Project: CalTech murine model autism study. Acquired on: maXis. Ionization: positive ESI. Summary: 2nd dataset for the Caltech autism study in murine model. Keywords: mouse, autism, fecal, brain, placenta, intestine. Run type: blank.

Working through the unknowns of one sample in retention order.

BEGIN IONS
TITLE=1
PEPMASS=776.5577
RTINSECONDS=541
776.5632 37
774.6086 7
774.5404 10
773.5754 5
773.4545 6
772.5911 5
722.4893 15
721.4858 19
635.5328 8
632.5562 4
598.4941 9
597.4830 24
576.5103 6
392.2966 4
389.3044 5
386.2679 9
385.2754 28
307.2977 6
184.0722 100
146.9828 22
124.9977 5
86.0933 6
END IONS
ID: Best ion formula, uncertain: C45H79NO7P+.
Annotated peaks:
146.9828: C4H4O4P+
184.0722: C5H15NO4P+
307.2977: C21H39O+
389.3044: C25H41O3+
776.5632: precursor

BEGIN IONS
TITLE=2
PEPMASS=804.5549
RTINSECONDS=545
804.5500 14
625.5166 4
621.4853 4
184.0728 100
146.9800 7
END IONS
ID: Likely the lipid PC 38:7 (C46H78NO8P, [M+H]+). This scan alone may not settle the call.
Annotated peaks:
184.0728: C5H15NO4P+
804.5500: precursor

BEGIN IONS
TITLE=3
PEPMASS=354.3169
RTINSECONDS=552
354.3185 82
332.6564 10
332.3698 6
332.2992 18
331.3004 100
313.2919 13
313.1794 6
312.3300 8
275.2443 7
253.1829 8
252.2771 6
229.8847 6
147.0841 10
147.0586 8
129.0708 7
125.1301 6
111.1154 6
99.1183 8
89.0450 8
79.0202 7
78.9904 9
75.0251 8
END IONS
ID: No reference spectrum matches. No formula scored well.

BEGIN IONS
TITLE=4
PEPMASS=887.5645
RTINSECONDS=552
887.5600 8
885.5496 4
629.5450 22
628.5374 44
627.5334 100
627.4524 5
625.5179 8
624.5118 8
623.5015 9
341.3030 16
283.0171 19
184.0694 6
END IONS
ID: Likely the lipid PI 38:4 (C47H83O13P, [M+H]+). This scan alone may not settle the call.
Annotated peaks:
283.0171: C15H8O4P+
341.3030: C21H41O3+
627.5334: C41H71O4+
887.5600: precursor

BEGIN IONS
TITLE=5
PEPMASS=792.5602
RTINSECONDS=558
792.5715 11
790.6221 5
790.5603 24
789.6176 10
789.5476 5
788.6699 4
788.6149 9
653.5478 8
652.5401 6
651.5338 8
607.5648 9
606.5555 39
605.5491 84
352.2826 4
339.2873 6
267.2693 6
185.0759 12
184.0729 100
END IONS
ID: Composition C45H79NO8P+; not identified further. Likely class: Glycerophospholipids. This scan alone may not settle the call.
Annotated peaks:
184.0729: C5H15NO4P+
267.2693: C18H35O+
339.2873: C21H39O3+
352.2826: C21H38NO3+
605.5491: C39H73O4+
607.5648: C39H75O4+
651.5338: C43H71O4+
652.5401: C39H75NO4P+
653.5478: C43H73O4+

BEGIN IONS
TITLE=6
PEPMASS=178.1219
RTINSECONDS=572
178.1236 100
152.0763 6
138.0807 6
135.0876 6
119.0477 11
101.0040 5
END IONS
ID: Best ion formula, uncertain: C11H16NO+.

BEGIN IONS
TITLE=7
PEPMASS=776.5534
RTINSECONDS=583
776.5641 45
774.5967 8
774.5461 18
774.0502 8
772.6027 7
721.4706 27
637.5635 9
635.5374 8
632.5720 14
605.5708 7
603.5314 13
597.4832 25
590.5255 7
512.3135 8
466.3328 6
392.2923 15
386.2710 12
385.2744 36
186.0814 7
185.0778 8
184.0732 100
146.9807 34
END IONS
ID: Best ion formula, uncertain: C45H79NO7P+. This scan alone may not settle the call.
Annotated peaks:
184.0732: C5H15NO4P+
385.2744: C25H37O3+
386.2710: C24H36NO3+
466.3328: C30H44NO3+
512.3135: C27H47NO6P+
603.5314: C39H71O4+
635.5374: C43H71O3+
776.5641: precursor

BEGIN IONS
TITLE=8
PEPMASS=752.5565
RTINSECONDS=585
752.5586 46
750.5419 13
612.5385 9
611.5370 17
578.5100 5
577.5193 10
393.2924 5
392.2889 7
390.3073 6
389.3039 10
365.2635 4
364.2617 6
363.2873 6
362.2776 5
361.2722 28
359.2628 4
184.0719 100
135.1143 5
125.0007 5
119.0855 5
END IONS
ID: Best ion formula, uncertain: C43H79NO7P+.
Annotated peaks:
119.0855: C9H11+
125.0007: C2H6O4P+
184.0719: C5H15NO4P+
361.2722: C23H37O3+
363.2873: C23H39O3+
389.3039: C25H41O3+
392.2889: C20H43NO4P+
577.5193: C37H69O4+
578.5100: C36H68NO4+
611.5370: C41H71O3+
752.5586: precursor

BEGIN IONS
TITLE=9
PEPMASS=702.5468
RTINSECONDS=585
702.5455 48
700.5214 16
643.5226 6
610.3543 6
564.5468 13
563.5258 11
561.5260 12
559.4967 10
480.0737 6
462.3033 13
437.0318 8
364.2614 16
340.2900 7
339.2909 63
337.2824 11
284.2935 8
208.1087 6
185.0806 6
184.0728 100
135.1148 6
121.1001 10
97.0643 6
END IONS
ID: Composition C39H77NO7P+; not identified further. This scan alone may not settle the call.
Annotated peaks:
97.0643: C6H9O+
121.1001: C9H13+
184.0728: C5H15NO4P+
185.0806: C9H13O4+
208.1087: C8H19NO3P+
284.2935: C18H38NO+
561.5260: C37H69O3+
702.5455: precursor

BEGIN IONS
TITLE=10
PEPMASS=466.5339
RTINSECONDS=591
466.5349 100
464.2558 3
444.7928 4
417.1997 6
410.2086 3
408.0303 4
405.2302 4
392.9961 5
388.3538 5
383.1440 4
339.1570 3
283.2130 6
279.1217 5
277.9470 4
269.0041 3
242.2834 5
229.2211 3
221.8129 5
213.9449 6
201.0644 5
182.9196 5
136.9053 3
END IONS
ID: Best ion formula, uncertain: C32H68N+.

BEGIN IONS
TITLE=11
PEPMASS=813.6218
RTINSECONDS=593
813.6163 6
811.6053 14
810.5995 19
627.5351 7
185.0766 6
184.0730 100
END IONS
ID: Likely the lipid PC 38:3 (C46H86NO8P, [M+H]+). The selected precursor is its M+1 isotope peak.

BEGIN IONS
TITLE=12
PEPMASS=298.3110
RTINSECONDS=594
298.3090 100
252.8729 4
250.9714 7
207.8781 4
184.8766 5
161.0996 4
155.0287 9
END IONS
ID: Best ion formula, uncertain: C19H40NO+.

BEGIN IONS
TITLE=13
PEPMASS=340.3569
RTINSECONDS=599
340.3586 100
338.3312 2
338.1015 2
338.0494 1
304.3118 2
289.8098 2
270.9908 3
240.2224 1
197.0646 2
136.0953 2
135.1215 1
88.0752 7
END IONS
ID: Composition C22H46NO+; not identified further. This scan alone may not settle the call.

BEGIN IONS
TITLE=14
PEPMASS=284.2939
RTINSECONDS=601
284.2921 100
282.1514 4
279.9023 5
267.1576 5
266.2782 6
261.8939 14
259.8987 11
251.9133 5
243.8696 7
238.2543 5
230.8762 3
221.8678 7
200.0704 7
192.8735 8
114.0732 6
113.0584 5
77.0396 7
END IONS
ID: Best ion formula, uncertain: C18H38NO+. May be an in-source fragment.

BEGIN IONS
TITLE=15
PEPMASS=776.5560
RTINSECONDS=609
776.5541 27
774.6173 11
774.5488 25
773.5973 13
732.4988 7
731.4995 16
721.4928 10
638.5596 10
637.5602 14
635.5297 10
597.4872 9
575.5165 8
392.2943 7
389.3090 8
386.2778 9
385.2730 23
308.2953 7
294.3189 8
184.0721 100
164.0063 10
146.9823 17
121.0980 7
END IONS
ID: Best ion formula, uncertain: C45H79NO7P+.
Annotated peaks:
184.0721: C5H15NO4P+
308.2953: C20H38NO+
731.4995: C43H72O7P+ (C2H7N lost)
732.4988: C42H71NO7P+ (C3H8 lost)

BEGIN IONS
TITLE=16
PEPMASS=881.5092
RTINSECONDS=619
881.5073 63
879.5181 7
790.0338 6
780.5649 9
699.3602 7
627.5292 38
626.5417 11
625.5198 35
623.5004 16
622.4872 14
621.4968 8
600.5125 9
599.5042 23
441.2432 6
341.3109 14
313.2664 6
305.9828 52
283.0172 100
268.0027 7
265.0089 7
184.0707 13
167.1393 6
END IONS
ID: Tentatively the lipid PI 36:4 (C45H79O13P, [M+Na]+). This scan alone may not settle the call.
Annotated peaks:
167.1393: C9H20NaO+
881.5073: precursor

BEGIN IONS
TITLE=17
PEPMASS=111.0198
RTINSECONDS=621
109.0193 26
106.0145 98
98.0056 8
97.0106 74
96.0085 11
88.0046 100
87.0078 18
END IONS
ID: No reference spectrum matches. No formula scored well.

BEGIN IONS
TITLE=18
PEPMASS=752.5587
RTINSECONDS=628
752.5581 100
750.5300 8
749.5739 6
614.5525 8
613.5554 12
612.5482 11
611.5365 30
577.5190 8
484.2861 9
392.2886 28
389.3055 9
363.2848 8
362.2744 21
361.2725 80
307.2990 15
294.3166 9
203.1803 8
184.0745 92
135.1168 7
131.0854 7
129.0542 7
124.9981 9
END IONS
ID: Best ion formula, uncertain: C43H79NO7P+. Likely class: Glycerophospholipids. This scan alone may not settle the call.
Annotated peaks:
129.0542: C6H9O3+
131.0854: C10H11+
135.1168: C10H15+
184.0745: C12H10NO+
203.1803: C15H23+
294.3166: C20H40N+
307.2990: C21H39O+
361.2725: C23H37O3+
389.3055: C25H41O3+
392.2886: C20H43NO4P+
577.5190: C37H69O4+
611.5365: C41H71O3+
612.5482: C37H75NO3P+
613.5554: C41H73O3+
614.5525: C40H72NO3+
752.5581: precursor

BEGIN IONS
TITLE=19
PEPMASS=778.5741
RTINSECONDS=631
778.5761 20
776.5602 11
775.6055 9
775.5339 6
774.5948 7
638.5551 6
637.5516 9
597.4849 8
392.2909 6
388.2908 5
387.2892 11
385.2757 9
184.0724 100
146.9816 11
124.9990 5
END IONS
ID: Best ion formula, uncertain: C45H81NO7P+.
Annotated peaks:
124.9990: C2H6O4P+
184.0724: C5H15NO4P+
387.2892: C25H39O3+
778.5761: precursor

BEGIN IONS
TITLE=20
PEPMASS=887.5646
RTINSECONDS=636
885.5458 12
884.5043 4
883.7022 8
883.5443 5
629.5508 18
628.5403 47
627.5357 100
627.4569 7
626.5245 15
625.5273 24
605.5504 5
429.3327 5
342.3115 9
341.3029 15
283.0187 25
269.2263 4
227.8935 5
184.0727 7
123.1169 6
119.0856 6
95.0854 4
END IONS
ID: Tentatively the lipid PI 38:4 (C47H83O13P, [M+H]+). This scan alone may not settle the call.
Annotated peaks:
95.0854: C7H11+
119.0856: C9H11+
123.1169: C9H15+
269.2263: C20H29+
283.0187: C8H12O9P+
341.3029: C21H41O3+
429.3327: C28H45O3+
605.5504: C39H73O4+
625.5273: C38H74O4P+
627.5357: C41H71O4+
629.5508: C41H73O4+

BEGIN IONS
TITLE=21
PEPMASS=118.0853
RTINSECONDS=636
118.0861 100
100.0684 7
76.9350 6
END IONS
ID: Composition C5H12NO2+; not identified further. This scan alone may not settle the call.

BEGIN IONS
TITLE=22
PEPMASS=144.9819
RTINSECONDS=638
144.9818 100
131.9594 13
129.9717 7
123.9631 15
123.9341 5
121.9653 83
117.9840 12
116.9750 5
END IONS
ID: Likely inorganic or metal-containing ion.
